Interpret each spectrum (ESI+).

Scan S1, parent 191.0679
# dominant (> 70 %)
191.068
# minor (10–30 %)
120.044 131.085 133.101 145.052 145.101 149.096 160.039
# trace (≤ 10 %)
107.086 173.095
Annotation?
Best ion formula, uncertain: C9H12NaO3+. Another ion of the same compound would help confirm this. Eluted at 248 s.

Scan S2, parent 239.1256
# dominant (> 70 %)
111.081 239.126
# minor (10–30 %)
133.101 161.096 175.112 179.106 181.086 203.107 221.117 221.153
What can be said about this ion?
Ion C11H20NaO4+, likely [M+Na]+ of C11H20O4; structure open. Another ion of the same compound would help confirm this. Eluted at 252 s.
Peaks:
- 111.081 C7H11O+
- 161.096 C11H13O+ (H7NaO3 lost)
- 179.106 C11H15O2+ (H5NaO2 lost)
- 239.126 C11H20NaO4+ precursor

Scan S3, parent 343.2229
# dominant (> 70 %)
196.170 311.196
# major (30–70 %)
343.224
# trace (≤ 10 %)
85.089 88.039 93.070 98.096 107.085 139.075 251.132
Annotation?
Ranked ion formulas (unconfirmed): C17H31N2O5+ 0.71. Assuming C17H31N2O5+: main product ions: 311.196 C16H27N2O4+, 196.170 C12H22NO+, 93.070 C7H9+, 88.039 C3H6NO2+. Precursor loses CH4O to 311.196. Eluted at 258 s.

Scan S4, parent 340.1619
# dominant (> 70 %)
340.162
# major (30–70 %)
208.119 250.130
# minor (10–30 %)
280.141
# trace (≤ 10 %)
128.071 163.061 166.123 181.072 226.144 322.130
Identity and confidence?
Precursor loses C2H4O2 to 280.141, C5H8O4 to 208.119. Small ions: 166.123 C10H16NO+. Eluted at 260 s.

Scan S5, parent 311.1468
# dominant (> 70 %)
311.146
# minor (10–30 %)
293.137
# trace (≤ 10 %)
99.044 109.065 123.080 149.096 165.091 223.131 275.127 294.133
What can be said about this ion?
Best ion formula, uncertain: C14H24NaO6+. Eluted at 260 s.
Peaks:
- 99.044 C5H7O2+
- 109.065 C7H9O+
- 149.096 C10H13O+
- 165.091 C10H13O2+
- 223.131 C11H20NaO3+ (C3H4O3 lost)
- 293.137 C14H22NaO5+ (H2O lost)
- 311.146 C14H24NaO6+ precursor

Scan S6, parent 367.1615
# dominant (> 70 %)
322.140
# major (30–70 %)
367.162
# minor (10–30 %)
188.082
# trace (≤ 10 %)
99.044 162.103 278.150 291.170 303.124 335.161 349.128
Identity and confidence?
Best ion formula, uncertain: C16H23N4O6+. Eluted at 261 s.
Peaks:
- 162.103 C9H12N3+
- 188.082 C10H10N3O+
- 278.150 C14H20N3O3+ (C2H3NO3 lost)
- 322.140 C15H20N3O5+ (CH3NO lost)
- 367.162 C16H23N4O6+ precursor

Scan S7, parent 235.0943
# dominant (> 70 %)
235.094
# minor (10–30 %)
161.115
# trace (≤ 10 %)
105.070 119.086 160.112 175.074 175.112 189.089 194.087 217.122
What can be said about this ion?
Ion C11H16NaO4+, likely [M+Na]+ of C11H16O4; structure open. Another ion of the same compound would help confirm this. Eluted at 261 s.
Peaks:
- 105.070 C8H9+
- 119.086 C9H11+
- 175.074 C11H11O2+ (H5NaO2 lost)
- 189.089 C10H14NaO2+ (CH2O2 lost)
- 235.094 C11H16NaO4+ precursor

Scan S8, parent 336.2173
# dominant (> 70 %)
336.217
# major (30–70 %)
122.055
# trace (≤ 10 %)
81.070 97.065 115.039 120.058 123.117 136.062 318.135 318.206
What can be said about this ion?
Precursor loses H2O to 318.206. Small ions: 123.117 C9H15+, 81.070 C6H9+. Eluted at 262 s.

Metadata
Source given for the study: environmental samples
Instrument: Q Exactive
Preparation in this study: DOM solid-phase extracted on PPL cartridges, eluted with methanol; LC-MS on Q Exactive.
Setting: water depth 18 m
Extract: PPL solid-phase extraction, methanol
Material: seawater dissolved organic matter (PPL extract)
Study: DOM - Patagonia Fjord
Tags: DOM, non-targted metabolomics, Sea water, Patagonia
